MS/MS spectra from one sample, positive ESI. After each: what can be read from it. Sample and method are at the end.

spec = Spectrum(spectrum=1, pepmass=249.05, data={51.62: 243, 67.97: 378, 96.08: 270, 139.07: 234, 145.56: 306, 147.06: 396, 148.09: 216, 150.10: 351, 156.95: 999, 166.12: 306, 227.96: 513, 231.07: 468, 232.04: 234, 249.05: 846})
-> Ion formula probably C11H9N2O5+. The call may need more than this one scan. Eluted at 3.7 min. CE 15.

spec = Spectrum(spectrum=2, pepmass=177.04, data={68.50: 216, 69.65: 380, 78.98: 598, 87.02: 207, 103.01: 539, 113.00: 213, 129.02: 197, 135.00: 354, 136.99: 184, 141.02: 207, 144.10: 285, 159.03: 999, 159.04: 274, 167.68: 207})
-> Ion formula probably C6H9O6+. The call may need more than this one scan. Eluted at 4.2 min. CE 15.

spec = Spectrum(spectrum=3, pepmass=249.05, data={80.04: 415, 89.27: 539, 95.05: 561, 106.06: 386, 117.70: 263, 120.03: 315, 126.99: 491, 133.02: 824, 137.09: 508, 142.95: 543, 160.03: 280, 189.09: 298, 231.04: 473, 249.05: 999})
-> Ion formula probably C11H9N2O5+. The call may need more than this one scan. Eluted at 5.7 min. CE 15.

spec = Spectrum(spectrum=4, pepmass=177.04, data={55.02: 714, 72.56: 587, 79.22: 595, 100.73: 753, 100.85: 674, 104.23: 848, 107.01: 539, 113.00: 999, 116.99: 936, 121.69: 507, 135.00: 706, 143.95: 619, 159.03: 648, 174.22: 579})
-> Ion formula probably C6H9O6+. The call may need more than this one scan. Eluted at 6.6 min. CE 15.

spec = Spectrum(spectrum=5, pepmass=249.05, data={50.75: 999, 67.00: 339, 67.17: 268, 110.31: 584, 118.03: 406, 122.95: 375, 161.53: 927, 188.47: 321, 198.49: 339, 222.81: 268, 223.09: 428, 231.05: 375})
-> Ion formula probably C11H9N2O5+. The call may need more than this one scan. Eluted at 7.2 min. CE 15.

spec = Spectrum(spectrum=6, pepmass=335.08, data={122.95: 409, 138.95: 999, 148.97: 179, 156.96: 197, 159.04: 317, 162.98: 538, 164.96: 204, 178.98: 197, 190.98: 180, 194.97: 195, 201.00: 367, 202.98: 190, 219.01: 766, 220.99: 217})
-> Ion formula probably C19H15N2O2S+. The call may need more than this one scan. Eluted at 9.2 min. CE 15.

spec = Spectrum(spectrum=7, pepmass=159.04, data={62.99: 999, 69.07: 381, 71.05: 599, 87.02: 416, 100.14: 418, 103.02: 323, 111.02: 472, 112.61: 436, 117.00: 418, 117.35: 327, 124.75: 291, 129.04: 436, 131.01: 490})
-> Ion formula probably C10H7O2+. The call may need more than this one scan. Eluted at 9.3 min. CE 15.

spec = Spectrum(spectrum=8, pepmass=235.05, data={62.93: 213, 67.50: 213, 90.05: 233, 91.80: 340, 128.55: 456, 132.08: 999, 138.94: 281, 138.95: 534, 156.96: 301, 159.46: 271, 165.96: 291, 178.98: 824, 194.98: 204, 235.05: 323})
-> Ion formula probably C11H11N2O2S+. The call may need more than this one scan. Eluted at 9.3 min. CE 15.

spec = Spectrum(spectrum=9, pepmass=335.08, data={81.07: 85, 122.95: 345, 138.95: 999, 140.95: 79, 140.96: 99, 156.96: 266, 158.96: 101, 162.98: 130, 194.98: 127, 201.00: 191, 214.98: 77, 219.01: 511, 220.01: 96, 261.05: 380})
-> Ion formula probably C19H15N2O2S+. The call may need more than this one scan. Eluted at 9.4 min. CE 15.

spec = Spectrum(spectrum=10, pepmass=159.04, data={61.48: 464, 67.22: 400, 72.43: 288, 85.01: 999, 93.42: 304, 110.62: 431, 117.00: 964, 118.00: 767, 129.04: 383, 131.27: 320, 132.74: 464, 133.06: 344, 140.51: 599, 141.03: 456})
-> Ion formula probably C10H7O2+. The call may need more than this one scan. Eluted at 9.7 min. CE 15.

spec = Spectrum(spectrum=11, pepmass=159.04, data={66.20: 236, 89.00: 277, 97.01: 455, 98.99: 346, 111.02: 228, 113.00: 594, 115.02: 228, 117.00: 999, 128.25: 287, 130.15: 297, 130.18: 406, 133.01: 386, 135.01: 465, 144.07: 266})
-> Ion formula probably C10H7O2+. The call may need more than this one scan. Eluted at 9.7 min. CE 15.

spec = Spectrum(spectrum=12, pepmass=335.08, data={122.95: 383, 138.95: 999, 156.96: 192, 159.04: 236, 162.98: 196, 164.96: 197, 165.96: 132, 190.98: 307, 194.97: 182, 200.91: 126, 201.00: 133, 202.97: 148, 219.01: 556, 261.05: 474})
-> Ion formula probably C19H15N2O2S+. The call may need more than this one scan. Eluted at 9.7 min. CE 15.

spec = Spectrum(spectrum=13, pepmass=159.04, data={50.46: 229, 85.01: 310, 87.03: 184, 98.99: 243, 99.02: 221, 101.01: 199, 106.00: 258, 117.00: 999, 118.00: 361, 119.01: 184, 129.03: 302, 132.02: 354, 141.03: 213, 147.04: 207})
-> Ion formula probably C10H7O2+. The call may need more than this one scan. Eluted at 9.8 min. CE 15.

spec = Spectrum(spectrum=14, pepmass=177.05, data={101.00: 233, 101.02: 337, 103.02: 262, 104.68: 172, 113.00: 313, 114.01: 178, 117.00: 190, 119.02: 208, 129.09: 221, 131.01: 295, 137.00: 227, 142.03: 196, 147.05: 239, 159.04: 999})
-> Ion formula probably C10H9O3+. The call may need more than this one scan. Eluted at 10.0 min. CE 15.

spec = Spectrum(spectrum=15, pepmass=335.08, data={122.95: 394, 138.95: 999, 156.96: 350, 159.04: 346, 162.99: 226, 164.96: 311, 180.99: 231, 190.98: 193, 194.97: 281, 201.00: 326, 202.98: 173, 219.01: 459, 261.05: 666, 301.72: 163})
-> Ion formula probably C19H15N2O2S+. The call may need more than this one scan. Eluted at 10.2 min. CE 15.

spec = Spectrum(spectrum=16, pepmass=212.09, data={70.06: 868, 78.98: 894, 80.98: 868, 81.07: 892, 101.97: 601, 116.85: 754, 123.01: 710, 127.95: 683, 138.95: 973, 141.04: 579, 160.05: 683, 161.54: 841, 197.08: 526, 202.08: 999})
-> Ion formula probably C8H15NNaO4+. The call may need more than this one scan. Eluted at 10.3 min. CE 15.

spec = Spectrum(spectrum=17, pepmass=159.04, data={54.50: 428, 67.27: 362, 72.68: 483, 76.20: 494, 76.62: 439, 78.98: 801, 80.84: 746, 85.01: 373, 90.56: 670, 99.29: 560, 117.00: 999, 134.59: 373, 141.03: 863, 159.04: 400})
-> Ion formula probably C10H7O2+. The call may need more than this one scan. Eluted at 10.3 min. CE 15.

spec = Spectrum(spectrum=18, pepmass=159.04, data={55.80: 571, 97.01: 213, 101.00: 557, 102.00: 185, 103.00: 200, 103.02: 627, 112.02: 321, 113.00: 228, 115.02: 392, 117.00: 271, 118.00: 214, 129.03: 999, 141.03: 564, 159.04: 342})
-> Ion formula probably C10H7O2+. The call may need more than this one scan. Eluted at 10.3 min. CE 15.

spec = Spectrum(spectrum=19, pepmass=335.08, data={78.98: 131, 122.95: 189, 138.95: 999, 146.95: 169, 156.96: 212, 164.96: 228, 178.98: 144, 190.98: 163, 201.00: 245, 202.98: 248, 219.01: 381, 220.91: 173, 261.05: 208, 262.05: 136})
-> Ion formula probably C19H15N2O2S+. The call may need more than this one scan. Eluted at 10.4 min. CE 15.

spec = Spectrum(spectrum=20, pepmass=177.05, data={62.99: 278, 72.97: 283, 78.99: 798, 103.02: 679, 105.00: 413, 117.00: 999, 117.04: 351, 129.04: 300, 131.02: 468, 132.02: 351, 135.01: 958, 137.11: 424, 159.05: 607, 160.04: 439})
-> Ion formula probably C10H9O3+. The call may need more than this one scan. Eluted at 10.4 min. CE 15.

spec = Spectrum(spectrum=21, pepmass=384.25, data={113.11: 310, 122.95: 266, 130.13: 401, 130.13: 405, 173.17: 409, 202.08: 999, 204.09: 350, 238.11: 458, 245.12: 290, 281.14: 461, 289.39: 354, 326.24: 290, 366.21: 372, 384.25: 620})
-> Ion formula probably C19H34N3O5+. The call may need more than this one scan. Eluted at 10.8 min. CE 15.

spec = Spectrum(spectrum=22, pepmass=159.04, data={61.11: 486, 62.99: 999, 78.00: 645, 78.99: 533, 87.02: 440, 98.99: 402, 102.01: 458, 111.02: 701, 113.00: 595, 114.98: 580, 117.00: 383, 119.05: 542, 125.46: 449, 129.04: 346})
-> Ion formula probably C10H7O2+. The call may need more than this one scan. Eluted at 10.8 min. CE 15.

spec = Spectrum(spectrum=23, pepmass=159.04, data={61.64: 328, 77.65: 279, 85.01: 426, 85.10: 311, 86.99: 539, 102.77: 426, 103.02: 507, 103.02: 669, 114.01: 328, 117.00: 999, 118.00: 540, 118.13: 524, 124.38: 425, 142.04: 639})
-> Ion formula probably C10H7O2+. The call may need more than this one scan. Eluted at 10.8 min. CE 15.

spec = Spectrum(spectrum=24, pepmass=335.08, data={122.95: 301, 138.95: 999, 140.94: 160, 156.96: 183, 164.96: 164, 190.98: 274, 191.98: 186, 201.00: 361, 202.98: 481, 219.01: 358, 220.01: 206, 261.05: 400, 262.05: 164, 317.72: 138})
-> Ion formula probably C19H15N2O2S+. The call may need more than this one scan. Eluted at 11.1 min. CE 15.

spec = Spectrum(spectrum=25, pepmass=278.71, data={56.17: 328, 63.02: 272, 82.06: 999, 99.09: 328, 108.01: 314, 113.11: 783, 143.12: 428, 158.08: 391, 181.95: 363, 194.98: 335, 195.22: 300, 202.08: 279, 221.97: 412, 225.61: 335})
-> Likely multiply charged ion. This ion alone may not settle the call. Eluted at 11.1 min. CE 15.

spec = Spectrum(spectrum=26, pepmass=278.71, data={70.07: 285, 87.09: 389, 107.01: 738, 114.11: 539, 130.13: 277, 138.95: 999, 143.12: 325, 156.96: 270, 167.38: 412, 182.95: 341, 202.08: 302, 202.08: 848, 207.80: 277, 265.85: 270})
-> Likely multiply charged ion. This ion alone may not settle the call. Eluted at 11.1 min. CE 15.

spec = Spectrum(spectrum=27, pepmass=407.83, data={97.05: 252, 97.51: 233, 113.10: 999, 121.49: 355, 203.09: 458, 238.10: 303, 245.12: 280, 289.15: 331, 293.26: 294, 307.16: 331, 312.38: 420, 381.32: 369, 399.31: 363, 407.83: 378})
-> Likely multiply charged ion. This ion alone may not settle the call. The spectrum may be mixed. Eluted at 11.3 min. CE 15.

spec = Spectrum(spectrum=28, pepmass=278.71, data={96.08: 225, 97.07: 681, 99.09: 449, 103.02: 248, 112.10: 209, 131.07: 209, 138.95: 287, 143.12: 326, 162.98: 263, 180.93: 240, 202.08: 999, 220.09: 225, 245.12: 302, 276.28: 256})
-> Likely multiply charged ion. This ion alone may not settle the call. Eluted at 11.3 min. CE 15.

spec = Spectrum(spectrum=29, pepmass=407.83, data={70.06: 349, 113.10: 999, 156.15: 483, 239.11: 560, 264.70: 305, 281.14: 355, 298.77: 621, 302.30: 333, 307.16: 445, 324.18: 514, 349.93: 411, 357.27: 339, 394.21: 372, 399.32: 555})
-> Likely multiply charged ion. This ion alone may not settle the call. The spectrum may be mixed. Eluted at 11.3 min. CE 15.

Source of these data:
Instrument: Waters SYNAPT G2-S
